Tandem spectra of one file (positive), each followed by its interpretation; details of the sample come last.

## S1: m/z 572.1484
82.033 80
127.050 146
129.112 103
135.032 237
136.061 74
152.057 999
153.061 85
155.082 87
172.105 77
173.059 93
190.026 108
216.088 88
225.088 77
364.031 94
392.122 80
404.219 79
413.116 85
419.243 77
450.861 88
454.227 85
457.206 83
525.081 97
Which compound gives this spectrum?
Best ion formula, uncertain: C20H27N7O11P+. (p = 0.63). Retention time: 155 s.
Structure candidates for C20H26N7O11P [M+H]+, most likely first: Cc1cn(C2CC(OP(=O)(O)OCC3OC(n4cnc5c(=O)[nH]c(N)nc54)CC3O)C(CO)O2)c(=O)[nH]c1=O: 37%; Cc1cn(C2CC(CO)C(OP(=O)(O)OCC3OC(n4cnc5c(=O)[nH]c(N)nc54)CC3O)O2)c(=O)[nH]c1=O: 3%; something else: 60%
Peak assignments: 127.050 = C5H7N2O2+; 129.112 = C5H13N4+; 136.061 = C5H6N5+; 152.057 = C5H6N5O+; 155.082 = C7H11N2O2+

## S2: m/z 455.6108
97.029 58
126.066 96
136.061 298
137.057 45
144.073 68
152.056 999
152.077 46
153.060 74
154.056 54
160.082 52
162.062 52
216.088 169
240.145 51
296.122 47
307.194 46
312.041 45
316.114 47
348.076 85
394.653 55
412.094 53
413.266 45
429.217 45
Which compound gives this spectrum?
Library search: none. No confident formula. Fragments with one fitting formula: 126.066 C5H8N3O+, 97.029 C5H5O2+. Retention time: 157 s.

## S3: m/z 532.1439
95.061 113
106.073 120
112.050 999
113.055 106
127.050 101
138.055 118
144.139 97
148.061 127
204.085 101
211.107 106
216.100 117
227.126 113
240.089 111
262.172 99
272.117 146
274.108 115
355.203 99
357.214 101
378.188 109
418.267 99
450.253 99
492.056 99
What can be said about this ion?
Likely formula C19H26N5O11P ([M+H]+, ion C19H27N5O11P+). (p = 0.70). Retention time: 163 s.
Structure candidates for C19H26N5O11P [M+H]+, most likely first: Cc1cn(C2CC(OP(=O)(O)OCC3OC(n4ccc(N)nc4=O)CC3O)C(CO)O2)c(=O)[nH]c1=O: 38%; Cc1cn(C2CC(O)C(COP(=O)(O)OC3CC(n4ccc(N)nc4=O)OC3CO)O2)c(=O)[nH]c1=O: 15%; Cc1cn(C2CC(OP(=O)(O)OC3CC(n4ccc(N)nc4=O)OC3CO)C(CO)O2)c(=O)[nH]c1=O: 5%; something else: 42%
Peak assignments: 112.050 = C4H6N3O+; 127.050 = C5H7N2O2+; 138.055 = C7H8NO2+; 211.107 = C10H15N2O3+; 378.188 = C18H26N4O5+•

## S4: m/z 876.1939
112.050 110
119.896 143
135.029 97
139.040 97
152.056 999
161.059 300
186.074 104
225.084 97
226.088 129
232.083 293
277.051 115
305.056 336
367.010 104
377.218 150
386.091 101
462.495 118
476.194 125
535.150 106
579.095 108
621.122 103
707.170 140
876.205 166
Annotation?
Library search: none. No confident formula. Fragments with one fitting formula: 112.050 C4H6N3O+. Retention time: 167 s.

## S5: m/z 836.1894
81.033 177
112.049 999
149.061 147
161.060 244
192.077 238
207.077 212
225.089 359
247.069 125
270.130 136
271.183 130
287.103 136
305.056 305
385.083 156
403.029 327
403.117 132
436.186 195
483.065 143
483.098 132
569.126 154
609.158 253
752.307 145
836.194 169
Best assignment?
Best ion formula, uncertain: C29H40N7O18P2+. (p = 0.58). Retention time: 168 s.
Structure candidates for C29H39N7O18P2 [M+H]+, most likely first: Cc1cn(C2CC(OP(=O)(O)OCC3OC(n4cc(C)c(=O)[nH]c4=O)CC3OP(=O)(O)OCC3OC(n4ccc(N)nc4=O)CC3O)C(CO)O2)c(=O)[nH]c1=O: 29%; Cc1cn(C2CC(O)C(COP(=O)(O)OC3CC(n4ccc(N)nc4=O)OC3COP(=O)(O)OC3CC(n4cc(C)c(=O)[nH]c4=O)OC3CO)O2)c(=O)[nH]c1=O: 21%; Cc1cn(C2CC(O)C(COP(=O)(O)OC3CC(n4ccc(NP(=O)(O)OC5CC(n6cc(C)c(=O)[nH]c6=O)OC5CO)nc4=O)OC3CO)O2)c(=O)[nH]c1=O: 6%; something else: 44%
Peak assignments: 81.033 = C5H5O+; 836.194 = precursor

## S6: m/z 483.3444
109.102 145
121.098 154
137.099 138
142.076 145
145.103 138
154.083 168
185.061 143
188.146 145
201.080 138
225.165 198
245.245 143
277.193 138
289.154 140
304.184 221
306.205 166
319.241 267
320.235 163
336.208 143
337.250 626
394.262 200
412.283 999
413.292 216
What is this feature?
Tentatively glycocholic acid, CC(CCC(=O)NCC(=O)O)C1CCC2C3C(O)CC4CC(O)CCC4(C)C3CC(O)C12C or a related isomer (C26H43NO6, [M+NH4]+). Retention time: 284 s.

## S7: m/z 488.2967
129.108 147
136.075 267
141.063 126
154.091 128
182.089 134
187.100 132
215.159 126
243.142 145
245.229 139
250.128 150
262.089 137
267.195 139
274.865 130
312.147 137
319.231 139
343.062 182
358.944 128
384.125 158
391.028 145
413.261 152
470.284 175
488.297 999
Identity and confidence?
Best ion formula, uncertain: C26H43NNaO6+. A better scan would help confirm this. Retention time: 300 s.

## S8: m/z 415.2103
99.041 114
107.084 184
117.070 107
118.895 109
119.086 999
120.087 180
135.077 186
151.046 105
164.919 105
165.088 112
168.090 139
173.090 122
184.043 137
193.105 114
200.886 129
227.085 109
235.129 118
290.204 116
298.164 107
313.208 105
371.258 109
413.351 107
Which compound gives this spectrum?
Best ion formula, uncertain: C24H31O6+. Much of the strong signal is not assigned to this ion. Retention time: 327 s.

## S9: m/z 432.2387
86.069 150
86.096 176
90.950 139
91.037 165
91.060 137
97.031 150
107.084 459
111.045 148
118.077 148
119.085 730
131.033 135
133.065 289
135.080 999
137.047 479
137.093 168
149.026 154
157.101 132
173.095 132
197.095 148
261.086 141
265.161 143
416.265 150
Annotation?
Best ion formula, uncertain: C24H34NO6+. Retention time: 341 s.

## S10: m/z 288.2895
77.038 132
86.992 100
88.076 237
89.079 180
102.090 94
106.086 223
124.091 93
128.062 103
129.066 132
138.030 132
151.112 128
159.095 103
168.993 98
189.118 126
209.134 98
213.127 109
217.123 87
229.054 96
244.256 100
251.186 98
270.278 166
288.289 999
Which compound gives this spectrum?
Best ion formula, uncertain: C17H38NO2+. Retention time: 351 s.

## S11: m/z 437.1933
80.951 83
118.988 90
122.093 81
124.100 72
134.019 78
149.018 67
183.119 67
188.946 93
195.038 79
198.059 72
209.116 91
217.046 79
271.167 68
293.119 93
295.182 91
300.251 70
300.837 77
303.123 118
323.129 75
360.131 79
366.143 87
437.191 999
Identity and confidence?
Best ion formula, uncertain: C24H30NaO6+. A better scan would help confirm this. Retention time: 360 s.

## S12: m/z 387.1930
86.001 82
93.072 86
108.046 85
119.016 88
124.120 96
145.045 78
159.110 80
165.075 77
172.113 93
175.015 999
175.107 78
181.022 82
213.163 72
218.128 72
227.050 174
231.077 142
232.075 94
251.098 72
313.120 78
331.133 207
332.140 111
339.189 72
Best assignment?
Likely formula C21H26N2O5 ([M+H]+, ion C21H27N2O5+). A better scan would help confirm this. (p = 0.70). Retention time: 363 s.
Peak assignments: 165.075 = C6H13O5+; 175.107 = C7H15N2O3+; 213.163 = C16H21+; 231.077 = C12H11N2O3+

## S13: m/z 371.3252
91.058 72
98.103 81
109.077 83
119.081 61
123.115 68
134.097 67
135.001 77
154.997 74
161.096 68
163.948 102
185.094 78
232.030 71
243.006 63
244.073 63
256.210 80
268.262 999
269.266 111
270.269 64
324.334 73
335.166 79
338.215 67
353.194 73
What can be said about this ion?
Best ion formula, uncertain: C21H43N2O3+. (p = 0.58). Retention time: 365 s.
Peak assignments: 119.081 = C4H11N2O2+; 134.097 = C9H12N+; 161.096 = C11H13O+; 268.262 = C17H34NO+

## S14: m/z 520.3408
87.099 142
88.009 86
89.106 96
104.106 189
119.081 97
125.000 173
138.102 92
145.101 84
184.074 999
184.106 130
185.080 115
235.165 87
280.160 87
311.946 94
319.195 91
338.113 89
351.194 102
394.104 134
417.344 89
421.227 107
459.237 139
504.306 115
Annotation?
Likely the lipid LPC 18:2 (C26H50NO7P, [M+H]+). (p = 0.75). Retention time: 378 s.
Peak assignments: 104.106 = C5H14NO+; 125.000 = C2H6O4P+; 145.101 = C11H13+; 351.194 = C16H32O6P+; 504.306 = C25H47NO7P+ loss of CH4

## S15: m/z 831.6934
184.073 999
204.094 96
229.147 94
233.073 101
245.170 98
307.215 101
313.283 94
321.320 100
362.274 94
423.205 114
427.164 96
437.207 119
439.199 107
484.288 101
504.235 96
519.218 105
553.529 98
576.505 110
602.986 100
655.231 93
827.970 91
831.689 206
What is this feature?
Tentatively the lipid SM 42:0;O4 (C47H97N2O8P, [M+H-H2O]+). (p = 0.58). Retention time: 380 s.
Peak assignments: 313.283 = C18H37N2O2+; 553.529 = C34H69N2O3+; 831.689 = precursor

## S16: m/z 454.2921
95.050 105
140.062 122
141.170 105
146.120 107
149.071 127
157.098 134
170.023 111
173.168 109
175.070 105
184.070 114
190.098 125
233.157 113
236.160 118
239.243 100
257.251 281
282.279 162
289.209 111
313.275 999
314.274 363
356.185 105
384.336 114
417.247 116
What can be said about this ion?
Best ion formula, uncertain: C21H45NO7P+. Class: Glycerophospholipids. (p = 0.69). Retention time: 394 s.
Peak assignments: 95.050 = C6H7O+; 190.098 = C12H14O2+•; 282.279 = C18H36NO+; 313.275 = C19H37O3+; 356.185 = C14H31NO7P+ loss of C7H14

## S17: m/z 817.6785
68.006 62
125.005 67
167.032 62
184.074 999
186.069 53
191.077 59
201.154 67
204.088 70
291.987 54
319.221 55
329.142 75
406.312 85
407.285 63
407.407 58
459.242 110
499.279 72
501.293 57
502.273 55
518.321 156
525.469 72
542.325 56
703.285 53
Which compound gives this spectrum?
Tentatively the lipid PC O-38:2 (C46H90NO7P, [M+NH4]+). (p = 0.60). Retention time: 398 s.
Peak assignments: 406.312 = C28H40NO+

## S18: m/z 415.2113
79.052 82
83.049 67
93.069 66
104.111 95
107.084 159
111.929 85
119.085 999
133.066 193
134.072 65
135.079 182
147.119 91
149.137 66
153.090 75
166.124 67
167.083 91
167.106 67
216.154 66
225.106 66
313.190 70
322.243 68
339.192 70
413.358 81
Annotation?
The ion is C24H31O6+. A better scan would help confirm this. (p = 0.94). Retention time: 401 s.
Peak assignments: 83.049 = C5H7O+; 119.085 = C9H11+; 153.090 = C9H13O2+; 167.106 = C10H15O2+

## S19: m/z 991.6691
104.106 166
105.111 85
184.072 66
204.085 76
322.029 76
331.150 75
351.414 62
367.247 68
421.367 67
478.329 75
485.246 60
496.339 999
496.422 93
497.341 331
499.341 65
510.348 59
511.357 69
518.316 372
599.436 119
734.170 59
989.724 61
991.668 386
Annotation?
Best ion formula, uncertain: C48H101N2O14P2+. Another ion of the same compound would help confirm this. (p = 0.73). Retention time: 408 s.
Peak assignments: 104.106 = C5H14NO+; 204.085 = C8H14NO5+; 367.247 = C21H35O5+; 421.367 = C27H49O3+; 991.668 = precursor

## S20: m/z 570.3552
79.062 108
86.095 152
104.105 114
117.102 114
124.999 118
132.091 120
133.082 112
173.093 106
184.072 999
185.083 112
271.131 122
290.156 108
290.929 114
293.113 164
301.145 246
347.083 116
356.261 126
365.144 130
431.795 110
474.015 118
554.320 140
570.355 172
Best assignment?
Tentatively the lipid LPC 22:5 (C30H52NO7P, [M+H]+). (p = 0.58). Retention time: 410 s.
Peak assignments: 124.999 = C2H6O4P+; 185.083 = C12H11NO+•; 293.113 = C12H22O6P+; 301.145 = C18H21O4+; 554.320 = C29H49NO7P+ loss of CH4; 570.355 = precursor

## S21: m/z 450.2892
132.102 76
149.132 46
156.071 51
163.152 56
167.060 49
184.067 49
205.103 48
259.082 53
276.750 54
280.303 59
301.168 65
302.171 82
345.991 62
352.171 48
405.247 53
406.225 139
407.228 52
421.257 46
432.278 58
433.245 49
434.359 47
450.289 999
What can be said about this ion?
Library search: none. No confident formula. Precursor loses H2O to 432.278. Fragments with one fitting formula: 149.132 C11H17+. Retention time: 414 s.

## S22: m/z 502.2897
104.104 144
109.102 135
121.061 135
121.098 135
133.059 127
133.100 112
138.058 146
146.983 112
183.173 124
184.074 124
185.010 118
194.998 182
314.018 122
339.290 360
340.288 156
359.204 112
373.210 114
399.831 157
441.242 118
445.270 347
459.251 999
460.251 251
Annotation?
Likely the lipid LPE 18:1 (C23H46NO7P, [M+Na]+). (p = 0.82). Retention time: 416 s.
Peak assignments: 109.102 = C8H13+; 133.100 = C10H13+; 146.983 = C4H4O4P+; 183.173 = C12H23O+; 339.290 = C21H39O3+; 373.210 = C17H35NaO5P+; 459.251 = C21H41NaO7P+ loss of C2H5N

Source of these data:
Source given for the study: Pseudomonas aeruginosa group
Acquired on: maXis
Material: sputum culture in artificial CF medium
Setting: pH 7.5
Health: cystic fibrosis
Data set: WinCF pH Experiments
